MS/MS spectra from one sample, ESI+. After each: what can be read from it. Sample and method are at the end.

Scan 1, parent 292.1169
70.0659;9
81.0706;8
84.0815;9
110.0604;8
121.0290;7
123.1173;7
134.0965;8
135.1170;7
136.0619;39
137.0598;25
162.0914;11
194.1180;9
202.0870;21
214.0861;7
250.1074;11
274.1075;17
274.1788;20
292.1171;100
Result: Ion formula probably C15H18NO5+. A better scan would help confirm this. (p = 0.80). RT 8.1 min.
Peaks: 70.0659 = C4H8N+ | 81.0706 = C6H9+ | 84.0815 = C5H10N+ | 110.0604 = C6H8NO+ loss of C9H10O4 | 121.0290 = C7H5O2+ loss of C8H13NO3 | 123.1173 = C9H15+ loss of C6H3NO5 | 134.0965 = C9H12N+ loss of C6H6O5 | 135.1170 = C10H15+ loss of C5H3NO5 | 137.0598 = C8H9O2+ loss of C7H9NO3 | 162.0914 = C10H12NO+ loss of C5H6O4 | 194.1180 = C11H16NO2+ loss of C4H2O3 | 202.0870 = C12H12NO2+ loss of C3H6O3 | 214.0861 = C13H12NO2+ loss of C2H6O3 | 250.1074 = C13H16NO4+ loss of C2H2O | 274.1075 = C15H16NO4+ loss of H2O | 292.1171 = C15H18NO5+ precursor

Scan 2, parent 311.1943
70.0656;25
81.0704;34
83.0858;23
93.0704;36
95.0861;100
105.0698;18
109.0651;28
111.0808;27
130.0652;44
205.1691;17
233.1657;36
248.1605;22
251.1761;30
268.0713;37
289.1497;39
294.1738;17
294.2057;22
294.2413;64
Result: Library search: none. Formula: undetermined. Low-mass fragments fit 111.0808 C7H11O+, 109.0651 C7H9O+, 105.0698 C8H9+, 95.0861 C7H11+, 93.0704 C7H9+, 83.0858 C6H11+, 81.0704 C6H9+, 70.0656 C4H8N+. Often a marker: 70.0656 (proline immonium); isomers are possible. RT 9.3 min.

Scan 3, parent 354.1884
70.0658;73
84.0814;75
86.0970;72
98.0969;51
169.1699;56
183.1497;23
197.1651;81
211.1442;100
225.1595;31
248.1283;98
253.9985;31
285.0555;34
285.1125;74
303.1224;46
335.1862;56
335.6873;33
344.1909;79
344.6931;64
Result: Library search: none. Formula: undetermined. Low-mass fragments fit 169.1699 C10H21N2+, 98.0969 C6H12N+, 86.0970 C5H12N+, 84.0814 C5H10N+. Often a marker: 86.0970 (leucine or isoleucine immonium), 84.0814 (lysine or pipecolate immonium); isomers are possible. RT 8.7 min.

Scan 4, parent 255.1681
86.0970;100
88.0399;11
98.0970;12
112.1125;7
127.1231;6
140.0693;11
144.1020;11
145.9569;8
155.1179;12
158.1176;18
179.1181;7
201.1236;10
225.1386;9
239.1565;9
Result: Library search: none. Formula: undetermined. Low-mass fragments fit 158.1176 C8H16NO2+, 144.1020 C7H14NO2+, 127.1231 C7H15N2+, 112.1125 C7H14N+, 98.0970 C6H12N+, 88.0399 C3H6NO2+, 86.0970 C5H12N+. Often a marker: 86.0970 (leucine or isoleucine immonium); isomers are possible. RT 8.4 min.

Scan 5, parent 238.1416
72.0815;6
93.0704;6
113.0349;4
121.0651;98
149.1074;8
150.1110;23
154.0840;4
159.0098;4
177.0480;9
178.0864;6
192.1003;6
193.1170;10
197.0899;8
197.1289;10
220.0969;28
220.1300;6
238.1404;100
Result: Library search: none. Formula: undetermined. RT 8.3 min.

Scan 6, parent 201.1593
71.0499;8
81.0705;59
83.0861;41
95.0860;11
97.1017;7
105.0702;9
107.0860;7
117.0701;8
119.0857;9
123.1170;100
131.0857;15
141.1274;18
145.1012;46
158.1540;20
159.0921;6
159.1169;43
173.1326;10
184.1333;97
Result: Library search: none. Formula: undetermined. Mass differences fit NH3 to 184.1333, HNCO to 158.1540. Low-mass fragments fit 158.1540 C9H20NO+, 141.1274 C9H17O+, 123.1170 C9H15+, 97.1017 C7H13+, 95.0860 C7H11+, 83.0861 C6H11+, 81.0705 C6H9+. RT 9.0 min.

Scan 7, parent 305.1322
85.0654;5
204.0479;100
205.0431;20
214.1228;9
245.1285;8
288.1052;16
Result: Ion formula probably C16H21N2O2S+. (p = 0.51). RT 8.8 min.
Peaks: 85.0654 = C5H9O+ | 204.0479 = C11H10NOS+ loss of C5H11NO | 205.0431 = C10H9N2OS+ loss of C6H12O | 214.1228 = C14H16NO+ loss of C2H5NOS | 245.1285 = C14H17N2O2+ loss of C2H4S | 288.1052 = C16H18NO2S+ loss of NH3

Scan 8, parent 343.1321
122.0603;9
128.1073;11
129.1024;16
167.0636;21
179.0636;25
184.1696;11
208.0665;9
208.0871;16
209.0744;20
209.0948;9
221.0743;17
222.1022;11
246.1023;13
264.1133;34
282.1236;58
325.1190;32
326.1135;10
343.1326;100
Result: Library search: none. Formula: undetermined. Low-mass fragments fit 129.1024 C6H13N2O+, 128.1073 C7H14NO+, 122.0603 C7H8NO+. RT 9.0 min.

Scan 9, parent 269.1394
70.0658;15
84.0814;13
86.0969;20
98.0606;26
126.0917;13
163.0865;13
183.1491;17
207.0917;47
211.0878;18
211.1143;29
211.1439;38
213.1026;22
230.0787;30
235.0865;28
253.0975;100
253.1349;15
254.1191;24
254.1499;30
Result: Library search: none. Formula: undetermined. Low-mass fragments fit 163.0865 C9H11N2O+, 126.0917 C7H12NO+, 98.0606 C5H8NO+, 86.0969 C5H12N+, 84.0814 C5H10N+. Often a marker: 86.0969 (leucine or isoleucine immonium); isomers are possible. RT 8.1 min.

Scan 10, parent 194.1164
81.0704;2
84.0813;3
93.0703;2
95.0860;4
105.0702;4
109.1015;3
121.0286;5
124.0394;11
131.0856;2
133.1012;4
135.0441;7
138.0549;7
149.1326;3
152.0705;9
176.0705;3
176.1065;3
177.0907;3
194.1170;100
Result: Ion formula probably C11H16NO2+. (p = 0.79). RT 8.7 min.
Peaks: 81.0704 = C6H9+ loss of C5H7NO2 | 84.0813 = C5H10N+ loss of C6H6O2 | 93.0703 = C7H9+ loss of C4H7NO2 | 95.0860 = C7H11+ loss of C4H5NO2 | 105.0702 = C8H9+ loss of C3H7NO2 | 109.1015 = C8H13+ loss of C3H3NO2 | 121.0286 = C7H5O2+ loss of C4H11N | 124.0394 = C6H6NO2+ loss of C5H10 | 131.0856 = C10H11+ loss of CH5NO2 | 133.1012 = C10H13+ loss of CH3NO2 | 135.0441 = C8H7O2+ loss of C3H9N | 138.0549 = C7H8NO2+ loss of C4H8 | 152.0705 = C8H10NO2+ loss of C3H6 | 176.1065 = C11H14NO+ loss of H2O | 177.0907 = C11H13O2+ loss of NH3 | 194.1170 = C11H16NO2+ precursor

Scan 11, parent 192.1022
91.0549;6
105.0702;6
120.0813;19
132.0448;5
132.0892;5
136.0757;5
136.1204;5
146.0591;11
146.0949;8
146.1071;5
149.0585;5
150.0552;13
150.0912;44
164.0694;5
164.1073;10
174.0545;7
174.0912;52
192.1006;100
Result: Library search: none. Formula candidates: C11H14NO2+ (57% of fragment height). If right, neutral C11H13NO2, [M+H]+. Assuming C11H14NO2+: fragments: 174.0912 C11H12NO+, 164.1073 C10H14NO+, 150.0912 C9H12NO+, 150.0552 C8H8NO2+, 136.0757 C8H10NO+, 132.0448 C8H6NO+, 120.0813 C8H10N+, 105.0702 C8H9+, 91.0549 C7H7+. Mass differences fit H2O to 174.0912, CO to 164.1073, C2H2O to 150.0912, C3H6 to 150.0552. RT 9.3 min.

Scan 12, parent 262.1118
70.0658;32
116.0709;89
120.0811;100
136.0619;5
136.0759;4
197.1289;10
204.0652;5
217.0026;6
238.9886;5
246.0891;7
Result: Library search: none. Formula: undetermined. Low-mass fragments fit 120.0811 C8H10N+, 116.0709 C5H10NO2+. Often a marker: 120.0811 (phenylalanine immonium); isomers are possible. RT 8.0 min.

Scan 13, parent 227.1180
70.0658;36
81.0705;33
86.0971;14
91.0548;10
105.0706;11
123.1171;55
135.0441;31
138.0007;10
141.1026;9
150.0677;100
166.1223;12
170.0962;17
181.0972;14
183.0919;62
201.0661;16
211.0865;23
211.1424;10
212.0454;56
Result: Ion formula probably C14H15N2O+. A better scan would help confirm this. RT 8.3 min.

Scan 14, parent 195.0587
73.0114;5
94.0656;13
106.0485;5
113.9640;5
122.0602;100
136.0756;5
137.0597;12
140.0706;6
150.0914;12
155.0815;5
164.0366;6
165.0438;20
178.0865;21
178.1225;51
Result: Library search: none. Formula: undetermined. Low-mass fragments fit 136.0756 C8H10NO+, 122.0602 C7H8NO+, 94.0656 C6H8N+. RT 8.0 min.

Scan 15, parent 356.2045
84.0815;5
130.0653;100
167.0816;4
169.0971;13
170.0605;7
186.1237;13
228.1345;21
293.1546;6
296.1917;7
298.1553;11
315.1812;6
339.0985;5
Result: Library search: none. Formula: undetermined. Low-mass fragments fit 169.0971 C8H13N2O2+, 130.0653 C9H8N+. Often a marker: 130.0653 (indole methylene); isomers are possible. RT 8.5 min.

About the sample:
Species: Streptomyces scabies
Instrument: Q Exactive
Sample metadata: extract: methanol; genotype: wild type; medium: YMS
Project: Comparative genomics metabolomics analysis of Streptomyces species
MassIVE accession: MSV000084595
